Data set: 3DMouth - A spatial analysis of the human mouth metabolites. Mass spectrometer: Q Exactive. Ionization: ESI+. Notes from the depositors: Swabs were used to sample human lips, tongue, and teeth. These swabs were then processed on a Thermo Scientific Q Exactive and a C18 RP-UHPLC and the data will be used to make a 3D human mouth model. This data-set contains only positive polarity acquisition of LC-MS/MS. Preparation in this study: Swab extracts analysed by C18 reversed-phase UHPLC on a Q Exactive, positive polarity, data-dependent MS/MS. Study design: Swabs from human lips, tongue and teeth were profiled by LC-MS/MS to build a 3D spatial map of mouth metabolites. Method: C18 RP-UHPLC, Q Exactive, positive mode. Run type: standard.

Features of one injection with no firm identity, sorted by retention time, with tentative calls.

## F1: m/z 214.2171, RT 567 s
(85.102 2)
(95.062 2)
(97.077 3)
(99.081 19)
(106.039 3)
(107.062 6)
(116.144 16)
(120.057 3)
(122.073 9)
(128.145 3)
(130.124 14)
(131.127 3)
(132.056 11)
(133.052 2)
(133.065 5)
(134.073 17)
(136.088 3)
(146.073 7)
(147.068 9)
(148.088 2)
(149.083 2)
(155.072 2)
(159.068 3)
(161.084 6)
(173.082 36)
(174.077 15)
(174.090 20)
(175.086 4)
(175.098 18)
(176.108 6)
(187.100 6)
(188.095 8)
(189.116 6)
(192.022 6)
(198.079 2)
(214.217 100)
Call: Likely formula C13H27NO ([M+H]+, ion C13H28NO+).

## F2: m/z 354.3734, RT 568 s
(88.077 2) [C4H10NO+]
(88.113 1) [C5H14N+]
(89.061 1)
(102.092 1) [C5H12NO+]
(103.076 1)
(158.156 1)
(283.180 1)
(284.266 1)
(284.295 15) [C18H38NO+ loss of C5H10]
(285.298 3)
(308.905 2)
(354.373 100) [C23H48NO+ precursor]
Call: Likely formula C23H47NO ([M+H]+, ion C23H48NO+). Class: Fatty Acyls.
Chance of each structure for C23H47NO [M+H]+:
- amylamine-C18:0, CCCCCCCCCCCCCCCCCC(=O)NCCCCC 0.11
- N-(3-methylbutyl)octadecanamide, CCCCCCCCCCCCCCCCCC(=O)NCCC(C)C 0.09
- CCCCCCCCCCCCCCCCCC(=O)NCC(C)CC (in silico) 0.07
- none of these 0.73

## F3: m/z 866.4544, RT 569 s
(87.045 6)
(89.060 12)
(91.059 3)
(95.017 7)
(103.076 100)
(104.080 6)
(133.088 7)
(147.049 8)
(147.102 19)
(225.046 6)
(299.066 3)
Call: Fragments with one fitting formula: 89.060 C4H9O2+, 87.045 C4H7O2+.

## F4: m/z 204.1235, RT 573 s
(83.062 15) [C4H7N2+]
(95.062 19) [C5H7N2+]
(97.077 23) [C5H9N2+]
(98.071 17) [C4H8N3+]
(109.076 17) [C6H9N2+ loss of C4H5N3]
(110.073 25) [C5H8N3+ loss of C5H6N2]
(112.087 19) [C5H10N3+ loss of C5H4N2]
(113.964 38)
(121.077 15) [C7H9N2+ loss of C3H5N3]
(122.072 52) [C6H8N3+ loss of C4H6N2]
(123.093 14) [C7H11N2+ loss of C3H3N3]
(124.089 23) [C6H10N3+ loss of C4H4N2]
(131.974 25)
(135.068 13) [C6H7N4+ loss of C4H7N]
(136.087 24) [C7H10N3+ loss of C3H4N2]
(137.084 22) [C6H9N4+ loss of C4H5N]
(138.104 12) [C7H12N3+ loss of C3H2N2]
(147.068 13) [C7H7N4+ loss of C3H7N]
(148.089 23) [C8H10N3+ loss of C2H4N2]
(149.023 67)
(150.105 11)
(161.082 25) [C8H9N4+ loss of C2H5N]
(162.079 11) [C7H8N5+ loss of C3H6]
(162.090 14)
(162.105 30)
(163.100 77) [C8H11N4+ loss of C2H3N]
(164.046 13)
(164.095 41) [C7H10N5+ loss of C3H4]
(164.107 19)
(164.120 11) [C9H14N3+ loss of CN2]
(165.116 16)
(177.114 17)
(187.100 20)
(188.107 18)
(189.116 14)
(204.124 100) [C10H14N5+ precursor]
Call: Composition C10H14N5+; not identified further. This scan alone may not settle the call.

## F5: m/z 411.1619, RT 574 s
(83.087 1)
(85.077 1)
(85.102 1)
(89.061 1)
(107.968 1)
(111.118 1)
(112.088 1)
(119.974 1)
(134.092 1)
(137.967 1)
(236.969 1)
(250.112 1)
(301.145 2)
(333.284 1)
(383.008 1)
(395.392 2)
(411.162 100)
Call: Best ion formula, uncertain: C18H28NaO9+. This ion alone may not settle the call.

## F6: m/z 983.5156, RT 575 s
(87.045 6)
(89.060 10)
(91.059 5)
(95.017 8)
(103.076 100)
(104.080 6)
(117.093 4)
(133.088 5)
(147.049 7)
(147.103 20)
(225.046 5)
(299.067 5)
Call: Fragments with one fitting formula: 89.060 C4H9O2+, 87.045 C4H7O2+.

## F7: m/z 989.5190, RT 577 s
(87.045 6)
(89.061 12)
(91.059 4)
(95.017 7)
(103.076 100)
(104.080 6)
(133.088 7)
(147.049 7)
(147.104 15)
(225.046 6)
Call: Fragments with one fitting formula: 89.061 C4H9O2+, 87.045 C4H7O2+.

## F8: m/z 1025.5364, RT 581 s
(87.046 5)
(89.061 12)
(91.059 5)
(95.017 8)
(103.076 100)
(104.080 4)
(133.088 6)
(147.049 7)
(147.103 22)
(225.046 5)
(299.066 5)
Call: Fragments with one fitting formula: 89.061 C4H9O2+, 87.046 C4H7O2+.

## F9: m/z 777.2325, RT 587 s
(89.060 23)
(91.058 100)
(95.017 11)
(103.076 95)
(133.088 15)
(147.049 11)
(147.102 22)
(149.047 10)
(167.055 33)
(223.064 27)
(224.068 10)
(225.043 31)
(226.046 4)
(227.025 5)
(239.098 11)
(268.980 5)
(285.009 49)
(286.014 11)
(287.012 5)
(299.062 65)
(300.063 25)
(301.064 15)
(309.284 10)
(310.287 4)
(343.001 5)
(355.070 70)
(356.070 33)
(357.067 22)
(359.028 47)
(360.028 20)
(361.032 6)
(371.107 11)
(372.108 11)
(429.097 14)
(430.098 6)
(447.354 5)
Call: Likely siloxane background ion.

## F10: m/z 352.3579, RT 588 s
(81.071 1) [C6H9+]
(83.087 1) [C6H11+]
(86.097 7) [C5H12N+]
(97.103 1) [C7H13+]
(103.076 1)
(110.072 1)
(112.089 1)
(187.980 1)
(200.240 1) [C13H30N+]
(259.911 1)
(271.176 1)
(352.357 100) [C23H46NO+ precursor]
Call: Best ion formula, uncertain: C23H46NO+.

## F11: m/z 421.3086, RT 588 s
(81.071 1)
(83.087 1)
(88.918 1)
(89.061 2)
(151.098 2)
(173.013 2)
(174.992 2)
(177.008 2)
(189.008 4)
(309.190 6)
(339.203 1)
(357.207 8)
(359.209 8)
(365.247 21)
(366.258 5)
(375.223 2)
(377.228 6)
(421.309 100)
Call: Mass differences fit C4H8 to 365.247. Fragments with one fitting formula: 89.061 C4H9O2+, 83.087 C6H11+, 81.071 C6H9+.

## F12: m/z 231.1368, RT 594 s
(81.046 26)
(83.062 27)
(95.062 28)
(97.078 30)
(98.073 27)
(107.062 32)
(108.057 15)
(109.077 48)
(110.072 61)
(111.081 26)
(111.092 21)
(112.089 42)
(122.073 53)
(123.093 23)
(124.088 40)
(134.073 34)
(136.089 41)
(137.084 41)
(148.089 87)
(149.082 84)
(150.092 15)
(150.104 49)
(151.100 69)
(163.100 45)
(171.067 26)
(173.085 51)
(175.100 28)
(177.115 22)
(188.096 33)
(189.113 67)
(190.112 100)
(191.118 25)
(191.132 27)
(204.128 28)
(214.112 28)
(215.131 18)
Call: Mass differences fit NH3 to 214.112, HCN to 204.128. Fragments with one fitting formula: 123.093 C7H11N2+, 111.092 C6H11N2+, 109.077 C6H9N2+, 97.078 C5H9N2+, 95.062 C5H7N2+, 83.062 C4H7N2+, 81.046 C4H5N2+.

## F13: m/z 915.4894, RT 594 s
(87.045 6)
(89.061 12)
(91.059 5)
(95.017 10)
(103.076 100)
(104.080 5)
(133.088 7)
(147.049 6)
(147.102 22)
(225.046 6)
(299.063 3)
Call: Fragments with one fitting formula: 89.061 C4H9O2+, 87.045 C4H7O2+.

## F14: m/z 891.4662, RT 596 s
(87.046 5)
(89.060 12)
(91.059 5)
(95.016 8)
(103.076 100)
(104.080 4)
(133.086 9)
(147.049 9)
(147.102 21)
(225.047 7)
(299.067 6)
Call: Fragments with one fitting formula: 89.060 C4H9O2+, 87.046 C4H7O2+.

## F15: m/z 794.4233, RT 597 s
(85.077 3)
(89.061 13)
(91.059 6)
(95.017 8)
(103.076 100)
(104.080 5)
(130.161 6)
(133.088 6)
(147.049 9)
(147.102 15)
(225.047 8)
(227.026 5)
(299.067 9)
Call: Fragments with one fitting formula: 130.161 C8H20N+, 89.061 C4H9O2+.

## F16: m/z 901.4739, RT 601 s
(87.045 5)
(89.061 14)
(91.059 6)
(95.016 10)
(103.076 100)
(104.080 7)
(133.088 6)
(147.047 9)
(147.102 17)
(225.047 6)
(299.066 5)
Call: Fragments with one fitting formula: 89.061 C4H9O2+, 87.045 C4H7O2+.
